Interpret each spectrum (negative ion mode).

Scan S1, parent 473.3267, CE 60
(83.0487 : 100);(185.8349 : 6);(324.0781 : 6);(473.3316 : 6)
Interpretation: Tentative composition C29H45O5-. Retention 6.6 min.

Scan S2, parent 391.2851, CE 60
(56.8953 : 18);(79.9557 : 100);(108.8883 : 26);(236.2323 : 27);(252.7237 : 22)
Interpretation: Tentative composition C24H39O4-. Some main peaks are unassigned, so the spectrum may be mixed. Retention 6.6 min.

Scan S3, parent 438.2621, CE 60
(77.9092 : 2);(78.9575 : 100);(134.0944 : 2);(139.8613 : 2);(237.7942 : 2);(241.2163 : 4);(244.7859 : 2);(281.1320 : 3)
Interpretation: Tentative composition C20H41NO7P-. Some main peaks are unassigned, so the spectrum may be mixed. Retention 6.7 min.

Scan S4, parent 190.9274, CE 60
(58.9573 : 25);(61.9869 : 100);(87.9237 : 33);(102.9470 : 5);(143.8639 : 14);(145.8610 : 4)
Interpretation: Likely inorganic or metal-containing ion. Confidence 0.80. Retention 6.8 min.

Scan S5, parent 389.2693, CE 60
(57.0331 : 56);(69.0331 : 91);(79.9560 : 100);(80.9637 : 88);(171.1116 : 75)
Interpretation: Tentative composition C24H37O4-. Some main peaks are unassigned, so the spectrum may be mixed. Retention 6.9 min.

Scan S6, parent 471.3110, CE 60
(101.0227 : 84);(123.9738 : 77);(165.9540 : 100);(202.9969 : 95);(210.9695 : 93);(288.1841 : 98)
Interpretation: Tentative composition C29H43O5-. A better scan would help confirm this. Some main peaks are unassigned, so the spectrum may be mixed. Retention 7.1 min.

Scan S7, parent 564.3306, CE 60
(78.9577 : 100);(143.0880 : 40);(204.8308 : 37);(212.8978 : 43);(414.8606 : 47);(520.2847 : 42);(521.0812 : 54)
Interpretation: Tentative composition C27H51NO9P-. A better scan would help confirm this. Retention 7.1 min.

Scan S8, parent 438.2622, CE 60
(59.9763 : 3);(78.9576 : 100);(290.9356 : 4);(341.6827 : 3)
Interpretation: Ion formula C20H41NO7P-; adduct and structure open. Some main peaks are unassigned, so the spectrum may be mixed. Retention 7.2 min.

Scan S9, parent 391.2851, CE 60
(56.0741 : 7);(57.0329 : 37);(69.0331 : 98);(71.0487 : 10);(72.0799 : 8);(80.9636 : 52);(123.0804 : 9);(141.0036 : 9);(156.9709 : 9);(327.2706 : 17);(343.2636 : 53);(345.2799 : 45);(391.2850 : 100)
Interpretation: Ion formula C24H39O4-; adduct and structure open. Retention 7.2 min.

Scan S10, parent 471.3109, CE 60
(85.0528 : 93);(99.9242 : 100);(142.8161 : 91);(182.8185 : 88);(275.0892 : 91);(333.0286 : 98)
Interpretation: Tentative composition C29H43O5-. A better scan would help confirm this. Some main peaks are unassigned, so the spectrum may be mixed. Retention 7.4 min.

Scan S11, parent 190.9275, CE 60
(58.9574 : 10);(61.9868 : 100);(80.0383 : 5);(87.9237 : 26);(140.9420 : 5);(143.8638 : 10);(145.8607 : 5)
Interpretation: Likely inorganic or metal-containing ion. Confidence 0.80. Retention 7.4 min.

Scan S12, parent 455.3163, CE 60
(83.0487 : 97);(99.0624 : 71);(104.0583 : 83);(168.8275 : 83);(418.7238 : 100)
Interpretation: Tentative composition C29H43O4-. Another ion of the same compound would help confirm this. Some main peaks are unassigned, so the spectrum may be mixed. Retention 7.5 min.

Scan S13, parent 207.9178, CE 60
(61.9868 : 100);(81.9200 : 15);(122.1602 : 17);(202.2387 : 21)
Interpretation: Likely inorganic or metal-containing ion. Confidence 0.65. Retention 7.5 min.

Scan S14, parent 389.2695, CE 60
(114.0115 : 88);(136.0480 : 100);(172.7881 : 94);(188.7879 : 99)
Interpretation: Tentative composition C24H37O4-. Some main peaks are unassigned, so the spectrum may be mixed. Retention 7.5 min.

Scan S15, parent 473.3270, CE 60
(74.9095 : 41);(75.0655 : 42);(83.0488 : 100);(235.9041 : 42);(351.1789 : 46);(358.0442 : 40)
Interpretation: Tentative composition C29H45O5-. A better scan would help confirm this. Some main peaks are unassigned, so the spectrum may be mixed. Retention 7.6 min.

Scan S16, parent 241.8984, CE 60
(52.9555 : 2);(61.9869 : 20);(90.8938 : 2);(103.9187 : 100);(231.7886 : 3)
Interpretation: Likely inorganic or metal-containing ion. Confidence 0.65. Retention 7.8 min.

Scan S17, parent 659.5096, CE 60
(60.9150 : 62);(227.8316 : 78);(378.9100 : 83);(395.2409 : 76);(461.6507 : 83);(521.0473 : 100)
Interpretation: Likely inorganic or metal-containing ion. Confidence 0.65. Retention 8.0 min.

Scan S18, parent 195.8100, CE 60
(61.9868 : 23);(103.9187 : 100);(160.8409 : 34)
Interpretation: Likely inorganic or metal-containing ion. A better scan would help confirm this. Confidence 0.78. The spectrum may be mixed. Retention 8.2 min.

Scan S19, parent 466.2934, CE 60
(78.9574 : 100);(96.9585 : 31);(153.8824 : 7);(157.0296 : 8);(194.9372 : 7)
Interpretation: Tentative composition C22H45NO7P-. Some main peaks are unassigned, so the spectrum may be mixed. Retention 8.2 min.

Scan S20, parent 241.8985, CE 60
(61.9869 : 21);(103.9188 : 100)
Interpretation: Likely inorganic or metal-containing ion. A better scan would help confirm this. Confidence 0.78. Retention 8.3 min.

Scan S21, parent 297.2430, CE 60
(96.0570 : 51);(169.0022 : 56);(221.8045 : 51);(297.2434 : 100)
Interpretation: Tentative composition C18H33O3-. A better scan would help confirm this. Retention 8.3 min.

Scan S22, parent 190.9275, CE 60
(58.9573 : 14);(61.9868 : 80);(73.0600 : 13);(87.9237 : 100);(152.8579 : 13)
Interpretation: Likely inorganic or metal-containing ion. Confidence 0.80. Retention 8.3 min.

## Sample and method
Source: Rattus norvegicus
MS platform: Thermo Q Exactive Orbitrap
Sample: health: CCl4-induced liver fibrosis; time: 2 weeks; dose: 100 mg/kg body weight; material: feces; chromatography: Reversed phase; ACQUITY UPLC HSS T3 (100 x 2.1mm, 1.8um)
Project: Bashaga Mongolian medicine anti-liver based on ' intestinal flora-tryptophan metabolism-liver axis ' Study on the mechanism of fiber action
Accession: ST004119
